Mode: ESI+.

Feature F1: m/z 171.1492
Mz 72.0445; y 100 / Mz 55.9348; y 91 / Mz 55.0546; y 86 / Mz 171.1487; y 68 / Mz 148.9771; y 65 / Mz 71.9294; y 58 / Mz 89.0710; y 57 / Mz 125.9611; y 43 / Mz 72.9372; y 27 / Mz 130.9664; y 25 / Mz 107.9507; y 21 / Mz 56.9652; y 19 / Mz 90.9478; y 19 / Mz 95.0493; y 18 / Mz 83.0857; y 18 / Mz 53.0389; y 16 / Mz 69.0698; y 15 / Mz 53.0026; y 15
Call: C9H19N2O+; most likely C9H18N2O as [M+H]+. No structure assigned. Retention 190 s.

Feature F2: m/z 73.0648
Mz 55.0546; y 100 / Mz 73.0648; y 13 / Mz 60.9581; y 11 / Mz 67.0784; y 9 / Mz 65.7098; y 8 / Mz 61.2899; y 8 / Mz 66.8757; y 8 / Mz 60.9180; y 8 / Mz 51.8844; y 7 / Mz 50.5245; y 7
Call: C4H9O+; most likely C4H8O as [M+H]+. No structure assigned. Likely class: Organooxygen compounds. Confidence 0.96. Retention 190 s.
Chance of each structure for C4H8O [M+H]+: 2-methylpropanal, CC(C)C=O (0.11) | 3-Buten-1-ol, C=CCCO (0.11) | Cyclobutanol, OC1CCC1 (0.10) | Butanone, CCC(C)=O (0.08) | none of these (0.60)
Assigned peaks: m/z 55.0546 C4H7+ (loss of H2O) | m/z 73.0648 C4H9O+ (precursor)

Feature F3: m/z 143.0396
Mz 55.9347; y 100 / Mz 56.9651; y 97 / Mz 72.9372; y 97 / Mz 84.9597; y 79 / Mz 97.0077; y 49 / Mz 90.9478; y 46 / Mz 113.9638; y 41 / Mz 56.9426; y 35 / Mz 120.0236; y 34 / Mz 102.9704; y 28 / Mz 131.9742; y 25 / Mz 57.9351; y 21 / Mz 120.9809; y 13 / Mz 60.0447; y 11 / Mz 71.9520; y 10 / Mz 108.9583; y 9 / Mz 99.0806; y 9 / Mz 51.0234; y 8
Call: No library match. No formula scored well. Retention 191 s.

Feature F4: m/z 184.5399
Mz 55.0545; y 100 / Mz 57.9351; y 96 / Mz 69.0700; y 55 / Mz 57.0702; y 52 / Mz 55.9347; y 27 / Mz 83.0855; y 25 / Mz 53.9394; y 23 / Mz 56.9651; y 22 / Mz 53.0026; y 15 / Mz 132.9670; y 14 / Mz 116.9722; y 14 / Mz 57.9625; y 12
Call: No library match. No formula scored well. Retention 191 s.

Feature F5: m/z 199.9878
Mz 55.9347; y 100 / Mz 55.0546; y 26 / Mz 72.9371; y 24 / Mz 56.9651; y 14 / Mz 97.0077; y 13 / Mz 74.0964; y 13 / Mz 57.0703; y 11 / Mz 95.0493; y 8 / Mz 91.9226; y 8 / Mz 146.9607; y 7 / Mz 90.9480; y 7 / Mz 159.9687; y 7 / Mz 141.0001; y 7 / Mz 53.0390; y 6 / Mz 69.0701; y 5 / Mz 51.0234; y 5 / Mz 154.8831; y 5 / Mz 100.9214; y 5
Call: Likely iron adduct ion: FeC5H8N2O3+. Confidence 0.50. Retention 192 s.

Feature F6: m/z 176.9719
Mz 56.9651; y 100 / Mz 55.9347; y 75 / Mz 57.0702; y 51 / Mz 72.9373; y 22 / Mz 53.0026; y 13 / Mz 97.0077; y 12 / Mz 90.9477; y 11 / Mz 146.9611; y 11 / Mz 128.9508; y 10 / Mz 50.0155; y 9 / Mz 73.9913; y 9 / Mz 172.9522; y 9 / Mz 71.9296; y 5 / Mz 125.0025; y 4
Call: Reads as inorganic or metal-containing ion. Confidence 0.80. Retention 193 s.

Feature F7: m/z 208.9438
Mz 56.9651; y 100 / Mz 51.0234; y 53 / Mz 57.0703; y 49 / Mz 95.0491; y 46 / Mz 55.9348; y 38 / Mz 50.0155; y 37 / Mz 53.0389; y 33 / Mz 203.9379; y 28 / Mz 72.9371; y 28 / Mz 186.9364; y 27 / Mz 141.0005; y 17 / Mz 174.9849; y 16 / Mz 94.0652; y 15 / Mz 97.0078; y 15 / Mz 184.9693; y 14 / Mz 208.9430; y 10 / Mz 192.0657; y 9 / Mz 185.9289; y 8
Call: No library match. No formula scored well. Retention 193 s.

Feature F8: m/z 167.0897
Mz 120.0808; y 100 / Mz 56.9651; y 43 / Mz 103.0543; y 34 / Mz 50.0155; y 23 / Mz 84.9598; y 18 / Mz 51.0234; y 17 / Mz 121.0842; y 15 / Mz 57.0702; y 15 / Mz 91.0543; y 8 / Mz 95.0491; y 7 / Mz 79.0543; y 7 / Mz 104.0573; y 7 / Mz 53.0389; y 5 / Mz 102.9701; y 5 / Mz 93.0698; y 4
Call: Likely Phenylalanine, NC(Cc1ccccc1)C(=O)O (C9H11NO2, [M+H]+). What was isolated is the M+1 isotope of that ion. Confidence 0.85. Retention 193 s.

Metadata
Source: Homo sapiens
Instrument: Q Exactive
Clinical group: first episode psychosis
Material: plasma
Project: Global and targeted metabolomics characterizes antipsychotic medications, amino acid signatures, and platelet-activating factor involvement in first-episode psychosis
